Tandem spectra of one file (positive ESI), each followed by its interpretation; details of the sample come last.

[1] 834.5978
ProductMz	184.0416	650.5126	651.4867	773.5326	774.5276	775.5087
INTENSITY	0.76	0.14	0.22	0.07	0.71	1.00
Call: Ion formula probably C48H85NO8P+. A better scan would help confirm this. Much of the strong signal is not assigned to this ion. It comes off at 19.7 min.

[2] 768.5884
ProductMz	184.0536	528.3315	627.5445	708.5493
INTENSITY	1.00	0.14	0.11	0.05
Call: Ion formula probably C44H83NO7P+. A better scan would help confirm this. It comes off at 20.4 min.

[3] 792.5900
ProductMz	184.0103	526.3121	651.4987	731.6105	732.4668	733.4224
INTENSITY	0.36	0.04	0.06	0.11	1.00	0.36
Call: Ion formula probably C46H83NO7P+. A better scan would help confirm this. Much of the strong signal is not assigned to this ion. It comes off at 20.0 min.

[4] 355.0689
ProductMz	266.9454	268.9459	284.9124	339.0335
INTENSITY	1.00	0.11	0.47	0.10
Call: Reads as siloxane background ion. A better scan would help confirm this. (p = 0.93). It comes off at 20.2 min.

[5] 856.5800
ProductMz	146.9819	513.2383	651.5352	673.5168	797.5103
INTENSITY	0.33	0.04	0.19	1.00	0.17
label	C2H5NaO4P+	C27H39NaO6P+	-	-	C45H75NaO8P+
Call: A weak lead: PC 40:6, C48H84NO8P, [M+Na]+. (p = 0.61). It comes off at 20.1 min.

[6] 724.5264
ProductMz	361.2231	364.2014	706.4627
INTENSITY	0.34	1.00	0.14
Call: Ion formula probably C41H75NO7P+. A better scan would help confirm this. (p = 0.69). It comes off at 20.2 min.

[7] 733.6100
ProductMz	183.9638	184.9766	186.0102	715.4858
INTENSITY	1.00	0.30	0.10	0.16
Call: Tentative formulas, best first: C42H86O7P+ (42% of fragment height). It comes off at 20.5 min.

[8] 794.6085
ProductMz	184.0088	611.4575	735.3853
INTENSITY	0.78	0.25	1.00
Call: Ion formula probably C46H85NO7P+. A better scan would help confirm this. Much of the strong signal is not assigned to this ion. It comes off at 19.9 min.

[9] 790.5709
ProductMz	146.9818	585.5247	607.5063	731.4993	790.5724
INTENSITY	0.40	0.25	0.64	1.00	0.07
label	C2H5NaO4P+	C39H69O3+	-	C41H73NaO7P+	C44H82NNaO7P+ (precursor)
Call: Ion C44H82NNaO7P+, likely [M+Na]+ of C44H82NO7P; structure open. Class: Glycerophospholipids. (p = 0.75). It comes off at 19.9 min.

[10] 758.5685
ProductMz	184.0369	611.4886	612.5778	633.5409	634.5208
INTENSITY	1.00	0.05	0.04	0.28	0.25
label	C4H11NO5P+	-	-	-	-
Call: A weak lead: PC 34:2, C42H80NO8P, [M+H]+. A better scan would help confirm this. (p = 0.65). It comes off at 20.0 min.

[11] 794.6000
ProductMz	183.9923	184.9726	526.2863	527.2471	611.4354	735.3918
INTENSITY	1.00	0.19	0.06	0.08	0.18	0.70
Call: Ion formula probably C46H85NO7P+. A better scan would help confirm this. It comes off at 19.8 min.

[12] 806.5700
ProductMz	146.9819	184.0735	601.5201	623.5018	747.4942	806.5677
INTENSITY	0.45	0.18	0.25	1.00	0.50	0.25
label	C2H5NaO4P+	-	C39H69O4+	-	C41H73NaO8P+	C44H82NNaO8P+ (precursor)
Call: Probably PC 36:3, C44H82NO8P, as [M+Na]+. (p = 0.84). It comes off at 19.6 min.

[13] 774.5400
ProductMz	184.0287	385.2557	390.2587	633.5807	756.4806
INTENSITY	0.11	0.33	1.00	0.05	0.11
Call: Ion formula probably C45H77NO7P+. A better scan would help confirm this. It comes off at 19.8 min.

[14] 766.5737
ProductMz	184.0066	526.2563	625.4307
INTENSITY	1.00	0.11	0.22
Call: Ion formula probably C44H81NO7P+. A better scan would help confirm this. (p = 0.82). It comes off at 19.7 min.

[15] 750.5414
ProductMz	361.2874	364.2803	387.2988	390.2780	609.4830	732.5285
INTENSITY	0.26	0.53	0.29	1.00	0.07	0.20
label	-	-	-	-	C33H70O7P+	-
Call: Ion formula probably C43H77NO7P+. (p = 0.79). It comes off at 20.2 min.

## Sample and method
Species: Homo sapiens
Acquired on: LTQ Velos ETD
Study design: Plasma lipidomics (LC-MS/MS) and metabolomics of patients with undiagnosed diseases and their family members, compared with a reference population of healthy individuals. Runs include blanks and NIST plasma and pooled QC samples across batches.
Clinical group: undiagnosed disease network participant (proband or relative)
Method: LC-MS/MS lipidomics, positive mode
Material: blood plasma
Project: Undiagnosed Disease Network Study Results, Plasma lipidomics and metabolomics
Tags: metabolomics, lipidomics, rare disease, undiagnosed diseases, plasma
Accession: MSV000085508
